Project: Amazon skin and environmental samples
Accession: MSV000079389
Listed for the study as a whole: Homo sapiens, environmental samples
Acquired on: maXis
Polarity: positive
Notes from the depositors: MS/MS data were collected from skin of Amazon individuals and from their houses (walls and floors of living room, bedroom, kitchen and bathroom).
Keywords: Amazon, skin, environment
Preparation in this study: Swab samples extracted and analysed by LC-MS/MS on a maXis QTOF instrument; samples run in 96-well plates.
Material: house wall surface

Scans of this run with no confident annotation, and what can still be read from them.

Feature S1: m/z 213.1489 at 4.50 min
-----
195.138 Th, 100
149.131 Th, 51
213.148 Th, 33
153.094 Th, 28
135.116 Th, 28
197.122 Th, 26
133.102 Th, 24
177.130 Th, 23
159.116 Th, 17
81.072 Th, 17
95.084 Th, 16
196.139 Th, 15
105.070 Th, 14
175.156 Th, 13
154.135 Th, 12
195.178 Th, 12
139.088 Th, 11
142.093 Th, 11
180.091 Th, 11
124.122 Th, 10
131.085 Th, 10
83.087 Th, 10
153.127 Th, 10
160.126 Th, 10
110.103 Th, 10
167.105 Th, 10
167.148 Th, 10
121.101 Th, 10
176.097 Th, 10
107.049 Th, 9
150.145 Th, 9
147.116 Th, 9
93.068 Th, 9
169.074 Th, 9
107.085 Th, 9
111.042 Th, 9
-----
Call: Ion formula C12H21O3+; adduct and structure open.

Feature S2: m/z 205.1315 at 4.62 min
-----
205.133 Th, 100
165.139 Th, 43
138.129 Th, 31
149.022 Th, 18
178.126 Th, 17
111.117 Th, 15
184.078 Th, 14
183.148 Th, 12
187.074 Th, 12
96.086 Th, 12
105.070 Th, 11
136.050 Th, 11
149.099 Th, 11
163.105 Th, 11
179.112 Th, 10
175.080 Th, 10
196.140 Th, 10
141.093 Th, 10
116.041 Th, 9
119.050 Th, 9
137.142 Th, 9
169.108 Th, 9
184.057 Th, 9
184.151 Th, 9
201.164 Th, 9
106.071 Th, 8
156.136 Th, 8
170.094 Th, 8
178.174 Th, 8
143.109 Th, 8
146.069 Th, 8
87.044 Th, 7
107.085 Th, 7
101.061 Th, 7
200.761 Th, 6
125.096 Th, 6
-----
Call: Ion formula C10H18N2NaO+; adduct and structure open. This ion alone may not settle the call.

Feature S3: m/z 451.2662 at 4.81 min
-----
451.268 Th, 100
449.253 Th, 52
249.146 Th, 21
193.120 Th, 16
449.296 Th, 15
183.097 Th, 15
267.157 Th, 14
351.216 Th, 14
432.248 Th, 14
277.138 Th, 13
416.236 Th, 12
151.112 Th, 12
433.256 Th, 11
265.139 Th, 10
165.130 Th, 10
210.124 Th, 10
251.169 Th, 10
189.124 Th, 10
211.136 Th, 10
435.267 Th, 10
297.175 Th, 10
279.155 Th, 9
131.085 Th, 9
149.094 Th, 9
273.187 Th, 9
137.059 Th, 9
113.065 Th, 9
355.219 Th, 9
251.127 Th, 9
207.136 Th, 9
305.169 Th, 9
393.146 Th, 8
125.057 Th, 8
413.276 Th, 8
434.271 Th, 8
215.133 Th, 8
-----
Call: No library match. No formula scored well. Mass differences fit H2O to 433.256. Low-mass fragments fit 151.112 C10H15O+, 131.085 C10H11+.

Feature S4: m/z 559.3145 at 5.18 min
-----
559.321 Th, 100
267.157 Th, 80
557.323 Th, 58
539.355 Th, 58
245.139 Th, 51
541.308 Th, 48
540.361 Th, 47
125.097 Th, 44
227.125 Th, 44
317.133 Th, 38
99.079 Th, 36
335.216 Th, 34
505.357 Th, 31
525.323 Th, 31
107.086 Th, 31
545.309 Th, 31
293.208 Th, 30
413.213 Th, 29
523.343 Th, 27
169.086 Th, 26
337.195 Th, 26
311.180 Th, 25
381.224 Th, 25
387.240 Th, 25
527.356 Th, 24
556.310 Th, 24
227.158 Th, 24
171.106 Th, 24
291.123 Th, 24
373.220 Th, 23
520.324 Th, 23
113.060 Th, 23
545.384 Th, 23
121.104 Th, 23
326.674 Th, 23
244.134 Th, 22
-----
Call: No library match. No formula scored well. Low-mass fragments fit 125.097 C8H13O+, 107.086 C8H11+.

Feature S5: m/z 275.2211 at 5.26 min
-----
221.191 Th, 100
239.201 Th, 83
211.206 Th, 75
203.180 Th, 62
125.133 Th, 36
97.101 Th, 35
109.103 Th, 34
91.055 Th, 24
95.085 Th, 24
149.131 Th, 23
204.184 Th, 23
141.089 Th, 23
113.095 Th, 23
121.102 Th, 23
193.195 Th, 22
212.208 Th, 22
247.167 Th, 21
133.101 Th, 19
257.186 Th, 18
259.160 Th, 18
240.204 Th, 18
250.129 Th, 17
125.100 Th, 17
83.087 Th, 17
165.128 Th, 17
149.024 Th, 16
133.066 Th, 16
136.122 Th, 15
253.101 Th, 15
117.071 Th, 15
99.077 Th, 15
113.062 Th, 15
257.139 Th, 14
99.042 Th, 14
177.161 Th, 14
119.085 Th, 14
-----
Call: Ion formula probably C15H31O4+. (p = 0.81)

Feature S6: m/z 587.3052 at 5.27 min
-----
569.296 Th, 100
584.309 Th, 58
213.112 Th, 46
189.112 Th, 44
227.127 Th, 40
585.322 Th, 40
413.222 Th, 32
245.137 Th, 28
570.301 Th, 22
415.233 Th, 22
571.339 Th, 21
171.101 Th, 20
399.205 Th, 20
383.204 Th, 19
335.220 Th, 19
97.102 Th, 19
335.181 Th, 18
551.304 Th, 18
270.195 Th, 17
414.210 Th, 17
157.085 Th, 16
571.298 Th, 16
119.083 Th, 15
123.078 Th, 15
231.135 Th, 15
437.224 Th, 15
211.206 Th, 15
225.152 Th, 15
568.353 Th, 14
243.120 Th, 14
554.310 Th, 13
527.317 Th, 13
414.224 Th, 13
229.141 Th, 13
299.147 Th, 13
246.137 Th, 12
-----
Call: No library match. No formula scored well. Mass differences fit H2O to 569.296. Low-mass fragments fit 97.102 C7H13+.

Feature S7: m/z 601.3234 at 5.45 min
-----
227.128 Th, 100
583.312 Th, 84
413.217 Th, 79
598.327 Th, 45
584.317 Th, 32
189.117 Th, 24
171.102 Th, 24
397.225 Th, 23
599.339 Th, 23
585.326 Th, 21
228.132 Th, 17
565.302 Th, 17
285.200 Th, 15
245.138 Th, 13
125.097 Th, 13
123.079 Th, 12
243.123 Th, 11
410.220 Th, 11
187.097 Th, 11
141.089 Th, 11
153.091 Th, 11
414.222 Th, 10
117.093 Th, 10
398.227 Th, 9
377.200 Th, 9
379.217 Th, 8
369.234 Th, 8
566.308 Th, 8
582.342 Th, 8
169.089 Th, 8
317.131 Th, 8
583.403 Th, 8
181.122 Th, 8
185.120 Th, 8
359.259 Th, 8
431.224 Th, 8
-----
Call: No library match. No formula scored well. Mass differences fit H2O to 583.312, 2 H2O to 565.302. Low-mass fragments fit 125.097 C8H13O+.

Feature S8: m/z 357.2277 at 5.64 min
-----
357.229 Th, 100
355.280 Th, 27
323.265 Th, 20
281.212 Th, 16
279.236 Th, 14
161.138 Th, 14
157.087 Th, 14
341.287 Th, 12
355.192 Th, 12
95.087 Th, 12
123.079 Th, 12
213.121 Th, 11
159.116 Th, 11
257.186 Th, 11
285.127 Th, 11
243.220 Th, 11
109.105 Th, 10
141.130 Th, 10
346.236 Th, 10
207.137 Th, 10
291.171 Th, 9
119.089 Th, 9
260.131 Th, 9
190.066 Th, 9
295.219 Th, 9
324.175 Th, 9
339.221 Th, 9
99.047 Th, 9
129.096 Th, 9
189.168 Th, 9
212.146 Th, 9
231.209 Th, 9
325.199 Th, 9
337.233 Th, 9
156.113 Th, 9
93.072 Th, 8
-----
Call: Ion formula probably C19H33O6+. Some main peaks are unassigned, so the spectrum may be mixed.

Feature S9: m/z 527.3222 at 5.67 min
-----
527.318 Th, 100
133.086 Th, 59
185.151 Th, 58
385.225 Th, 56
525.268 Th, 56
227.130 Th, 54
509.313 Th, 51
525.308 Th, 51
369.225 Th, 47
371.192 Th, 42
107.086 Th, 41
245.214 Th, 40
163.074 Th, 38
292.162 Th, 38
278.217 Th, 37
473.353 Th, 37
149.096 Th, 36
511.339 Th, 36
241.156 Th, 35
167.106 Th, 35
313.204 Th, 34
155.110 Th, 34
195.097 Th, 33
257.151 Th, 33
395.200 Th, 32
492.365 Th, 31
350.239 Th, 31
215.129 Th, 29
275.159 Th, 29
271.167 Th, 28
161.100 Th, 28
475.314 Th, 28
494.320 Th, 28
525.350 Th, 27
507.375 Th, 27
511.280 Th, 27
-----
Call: Ion formula probably C28H47O9+.

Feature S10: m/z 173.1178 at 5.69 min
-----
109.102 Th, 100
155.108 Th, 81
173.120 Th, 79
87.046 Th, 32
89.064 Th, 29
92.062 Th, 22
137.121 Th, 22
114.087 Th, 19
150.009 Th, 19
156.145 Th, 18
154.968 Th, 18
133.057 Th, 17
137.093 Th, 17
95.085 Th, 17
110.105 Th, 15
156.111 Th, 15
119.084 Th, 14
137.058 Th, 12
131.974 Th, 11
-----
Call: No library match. No formula scored well. Mass differences fit H2O to 155.108, CH2O2 + H2O to 109.102. Low-mass fragments fit 155.108 C9H15O2+, 109.102 C8H13+, 95.085 C7H11+.

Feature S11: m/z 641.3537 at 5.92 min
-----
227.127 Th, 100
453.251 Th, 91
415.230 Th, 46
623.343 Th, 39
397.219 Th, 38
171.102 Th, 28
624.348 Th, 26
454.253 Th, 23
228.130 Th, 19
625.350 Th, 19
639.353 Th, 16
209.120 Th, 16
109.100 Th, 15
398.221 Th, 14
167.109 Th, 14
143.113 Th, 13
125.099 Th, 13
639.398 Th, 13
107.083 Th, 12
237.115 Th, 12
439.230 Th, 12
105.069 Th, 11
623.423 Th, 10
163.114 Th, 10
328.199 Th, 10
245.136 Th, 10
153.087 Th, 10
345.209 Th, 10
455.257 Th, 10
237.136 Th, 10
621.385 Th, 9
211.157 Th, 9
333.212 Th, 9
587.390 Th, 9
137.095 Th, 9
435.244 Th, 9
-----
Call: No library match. No formula scored well. Mass differences fit H2O to 623.343. Low-mass fragments fit 171.102 C9H15O3+, 109.100 C8H13+.

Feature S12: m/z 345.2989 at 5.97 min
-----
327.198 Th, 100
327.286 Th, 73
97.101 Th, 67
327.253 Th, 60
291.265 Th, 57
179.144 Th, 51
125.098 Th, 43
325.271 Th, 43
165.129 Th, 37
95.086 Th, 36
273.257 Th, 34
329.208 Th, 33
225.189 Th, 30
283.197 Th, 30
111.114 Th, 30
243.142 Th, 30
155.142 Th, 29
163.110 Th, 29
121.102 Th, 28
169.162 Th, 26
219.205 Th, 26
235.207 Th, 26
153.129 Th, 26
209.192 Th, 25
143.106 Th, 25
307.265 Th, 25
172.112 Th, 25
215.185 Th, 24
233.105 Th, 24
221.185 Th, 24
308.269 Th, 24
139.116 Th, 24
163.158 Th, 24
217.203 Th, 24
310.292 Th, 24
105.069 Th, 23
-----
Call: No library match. No formula scored well. Mass differences fit H2O to 327.286, 3 H2O to 291.265. Low-mass fragments fit 121.102 C9H13+, 97.101 C7H13+, 95.086 C7H11+.

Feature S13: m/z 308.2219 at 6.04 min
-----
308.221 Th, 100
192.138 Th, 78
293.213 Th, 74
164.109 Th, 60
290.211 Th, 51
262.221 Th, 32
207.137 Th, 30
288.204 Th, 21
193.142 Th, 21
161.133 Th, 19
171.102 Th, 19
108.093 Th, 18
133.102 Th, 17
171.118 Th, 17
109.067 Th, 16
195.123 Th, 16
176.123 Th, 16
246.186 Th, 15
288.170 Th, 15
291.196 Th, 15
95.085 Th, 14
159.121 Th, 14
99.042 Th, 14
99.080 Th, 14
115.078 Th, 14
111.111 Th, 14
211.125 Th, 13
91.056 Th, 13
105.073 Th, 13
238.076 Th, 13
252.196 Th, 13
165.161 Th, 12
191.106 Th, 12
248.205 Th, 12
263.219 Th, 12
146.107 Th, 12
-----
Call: Ion formula C18H30NO3+; adduct and structure open.

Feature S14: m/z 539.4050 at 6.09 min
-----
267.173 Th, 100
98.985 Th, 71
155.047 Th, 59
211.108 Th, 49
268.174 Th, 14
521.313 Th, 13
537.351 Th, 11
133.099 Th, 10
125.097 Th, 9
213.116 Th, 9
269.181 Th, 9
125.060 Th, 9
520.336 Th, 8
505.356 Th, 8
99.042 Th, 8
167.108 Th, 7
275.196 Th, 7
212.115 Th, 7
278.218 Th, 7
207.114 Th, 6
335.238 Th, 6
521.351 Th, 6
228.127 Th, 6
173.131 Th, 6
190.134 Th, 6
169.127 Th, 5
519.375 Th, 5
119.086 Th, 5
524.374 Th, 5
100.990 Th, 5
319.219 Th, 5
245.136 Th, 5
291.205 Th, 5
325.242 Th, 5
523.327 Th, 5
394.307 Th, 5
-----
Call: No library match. No formula scored well. Low-mass fragments fit 167.108 C10H15O2+, 125.097 C8H13O+, 125.060 C7H9O2+.

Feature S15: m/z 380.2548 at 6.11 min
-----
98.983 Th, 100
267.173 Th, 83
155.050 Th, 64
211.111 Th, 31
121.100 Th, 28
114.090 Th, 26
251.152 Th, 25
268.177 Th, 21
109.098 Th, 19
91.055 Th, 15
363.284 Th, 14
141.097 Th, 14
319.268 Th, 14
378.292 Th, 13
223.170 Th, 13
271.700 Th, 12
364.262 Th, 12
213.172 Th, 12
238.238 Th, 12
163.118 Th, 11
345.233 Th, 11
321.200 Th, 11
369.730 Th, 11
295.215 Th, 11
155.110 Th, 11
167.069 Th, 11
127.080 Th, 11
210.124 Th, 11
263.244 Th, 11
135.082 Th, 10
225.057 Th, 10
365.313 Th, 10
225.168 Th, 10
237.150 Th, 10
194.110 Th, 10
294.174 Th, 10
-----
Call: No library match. No formula scored well. Low-mass fragments fit 91.055 C7H7+.
